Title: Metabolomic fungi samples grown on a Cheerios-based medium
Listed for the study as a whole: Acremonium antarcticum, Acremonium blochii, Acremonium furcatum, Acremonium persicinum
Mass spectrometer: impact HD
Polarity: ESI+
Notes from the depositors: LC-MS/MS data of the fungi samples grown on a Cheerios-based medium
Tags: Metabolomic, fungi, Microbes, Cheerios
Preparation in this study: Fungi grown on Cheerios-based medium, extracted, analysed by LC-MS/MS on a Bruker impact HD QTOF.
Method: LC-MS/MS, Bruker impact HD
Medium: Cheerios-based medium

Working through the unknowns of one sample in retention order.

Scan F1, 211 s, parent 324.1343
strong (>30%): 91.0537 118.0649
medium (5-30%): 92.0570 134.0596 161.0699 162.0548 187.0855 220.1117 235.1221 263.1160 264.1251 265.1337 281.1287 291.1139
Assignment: Formula candidates: C18H18N3O3+ 0.87. The first would be C18H17N3O3 as [M+H]+. If C18H18N3O3+: fragment formulas: 281.1287 C17H17N2O2+, 265.1337 C17H17N2O+, 263.1160 C17H15N2O+, 235.1221 C16H15N2+, 220.1117 C16H14N+, 187.0855 C11H11N2O+, 162.0548 C9H8NO2+, 161.0699 C9H9N2O+, 134.0596 C8H8NO+, 118.0649 C8H8N+, 91.0537 C7H7+.

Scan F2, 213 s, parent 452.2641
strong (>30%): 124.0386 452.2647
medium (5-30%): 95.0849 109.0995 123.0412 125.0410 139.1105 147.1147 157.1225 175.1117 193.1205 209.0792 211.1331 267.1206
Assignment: Low-mass fragments fit 157.1225 C9H17O2+, 95.0849 C7H11+.

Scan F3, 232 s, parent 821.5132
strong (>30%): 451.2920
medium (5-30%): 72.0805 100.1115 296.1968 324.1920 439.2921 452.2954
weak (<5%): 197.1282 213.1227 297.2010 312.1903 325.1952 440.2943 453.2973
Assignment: Low-mass fragments fit 100.1115 C6H14N+, 72.0805 C4H10N+.

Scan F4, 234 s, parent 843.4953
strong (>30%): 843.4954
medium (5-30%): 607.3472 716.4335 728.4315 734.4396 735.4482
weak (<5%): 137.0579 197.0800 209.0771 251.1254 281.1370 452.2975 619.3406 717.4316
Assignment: Unassigned.

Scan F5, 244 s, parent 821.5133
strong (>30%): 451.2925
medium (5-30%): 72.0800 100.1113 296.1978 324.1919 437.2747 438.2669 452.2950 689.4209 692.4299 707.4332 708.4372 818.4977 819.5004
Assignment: Low-mass fragments fit 100.1113 C6H14N+, 72.0800 C4H10N+.

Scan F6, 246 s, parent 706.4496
strong (>30%): 100.1119 [C6H14N+] 451.2920
medium (5-30%): 197.1277 [C10H17N2O2+] 296.1972 324.1923 325.1933 452.2935 453.3001
weak (<5%): 72.0811 [C4H10N+] 181.0834 269.1340 297.2005 383.2634 706.4466 [C35H60N7O8+ (precursor)]
Assignment: Ion formula probably C35H60N7O8+. Estimated probability 0.63.
Ranked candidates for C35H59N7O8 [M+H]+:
Monamycin-E, CCC(C)C1N=C(O)C2CC(C)CN2C(=O)C(CC(C)C)N(C)C(=O)C2CC(O)CNN2C(=O)C2CCCNN2C(=O)C(C(C)CC)OC1=O 0.11
not listed 0.89

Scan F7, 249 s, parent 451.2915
strong (>30%): 72.0813 [C4H10N+] 100.1111 [C6H14N+] 197.1269 [C10H17N2O2+] 280.1470 296.1955 [C15H26N3O3+]
medium (5-30%): 95.0831 97.0648 [C6H9O+] 123.0429 123.0781 163.0715 [C5H11N2O4+] 193.0803 [C6H13N2O5+] 209.0801 [C11H13O4+] 253.0995 267.1174
Assignment: Ion formula probably C23H39N4O5+. This scan alone may not settle the call. Estimated probability 0.90.

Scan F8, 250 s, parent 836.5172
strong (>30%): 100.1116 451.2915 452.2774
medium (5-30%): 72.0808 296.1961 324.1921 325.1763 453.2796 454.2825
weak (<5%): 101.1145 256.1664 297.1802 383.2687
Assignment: Low-mass fragments fit 100.1116 C6H14N+, 72.0808 C4H10N+.

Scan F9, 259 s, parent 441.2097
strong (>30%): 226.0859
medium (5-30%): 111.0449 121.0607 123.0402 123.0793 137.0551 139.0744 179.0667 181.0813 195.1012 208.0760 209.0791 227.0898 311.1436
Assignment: Ion formula probably C20H34NaO9+. This scan alone may not settle the call. Some main peaks are unassigned, so the spectrum may be mixed.

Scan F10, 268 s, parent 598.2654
strong (>30%): 598.2654 [C32H40NO10+ (precursor)]
medium (5-30%): 148.0391 [C8H6NO2+] 202.0491 [C11H8NO3+] 239.1425 [C17H19O+] 265.1217 [C18H17O2+] 283.1308 [C18H19O3+] 318.1111 [C20H16NO3+] 386.1752 [C25H24NO3+] 404.1851 [C25H26NO4+]
weak (<5%): 106.0283 [C6H4NO+] 122.0621 123.0415 185.1311 [C14H17+] 266.1252
Assignment: Tentatively Pyripyropene C, CCC(=O)OC1CC2C(C)(COC(C)=O)C(OC(C)=O)CCC2(C)C2C(O)c3c(cc(-c4cccnc4)oc3=O)OC12C or a related isomer (C32H39NO10, [M+H]+). Likely class: Steroids and steroid derivatives. Estimated probability 0.52.
Ranked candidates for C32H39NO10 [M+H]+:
Pyripyropene B, CCC(=O)OCC1(C)C(OC(C)=O)CCC2(C)C1CC(OC(C)=O)C1(C)Oc3cc(-c4cccnc4)oc(=O)c3C(O)C21 0.14
Pyripyropene D, CCC(=O)OC1CCC2(C)C(CC(OC(C)=O)C3(C)Oc4cc(-c5cccnc5)oc(=O)c4C(O)C23)C1(C)COC(C)=O 0.11
Pyripyropene C, CCC(=O)OC1CC2C(C)(COC(C)=O)C(OC(C)=O)CCC2(C)C2C(O)c3c(cc(-c4cccnc4)oc3=O)OC12C 0.09
not listed 0.66

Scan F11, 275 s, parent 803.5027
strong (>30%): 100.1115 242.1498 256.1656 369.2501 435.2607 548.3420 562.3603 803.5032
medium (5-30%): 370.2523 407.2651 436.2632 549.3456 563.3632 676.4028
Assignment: Low-mass fragments fit 100.1115 C6H14N+.

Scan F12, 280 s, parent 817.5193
strong (>30%): 100.1115 [C6H14N+] 256.1657 562.3605 690.4202 [C39H56N5O6+] 817.5200 [C41H69N8O9+ (precursor)]
medium (5-30%): 227.1754 [C12H23N2O2+] 257.1687 383.2658 384.2696 407.2661 435.2607 436.2645 563.3625 691.4223
Assignment: Ion formula probably C41H69N8O9+. Estimated probability 0.66.

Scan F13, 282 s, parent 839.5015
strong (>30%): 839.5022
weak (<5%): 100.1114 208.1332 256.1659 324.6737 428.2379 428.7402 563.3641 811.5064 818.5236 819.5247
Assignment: Neutral losses: CO to 811.5064. Low-mass fragments fit 100.1114 C6H14N+.

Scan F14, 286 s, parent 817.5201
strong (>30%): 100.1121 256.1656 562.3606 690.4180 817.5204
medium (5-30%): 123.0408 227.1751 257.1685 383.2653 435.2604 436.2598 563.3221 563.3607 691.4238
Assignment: Low-mass fragments fit 100.1121 C6H14N+.

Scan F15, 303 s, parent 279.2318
strong (>30%): 81.0693 [C6H9+] 95.0844 [C7H11+] 107.0851 [C8H11+] 109.1015 [C8H13+] 119.0848 [C9H11+] 224.1277
medium (5-30%): 67.0539 [C5H7+] 79.0551 93.0715 121.0996 131.0833 137.0960 [C9H13O+] 137.1304 149.1312 [C11H17+]
Assignment: Likely the lipid FA 18:3 (C18H30O2, [M+H]+). Estimated probability 0.79.
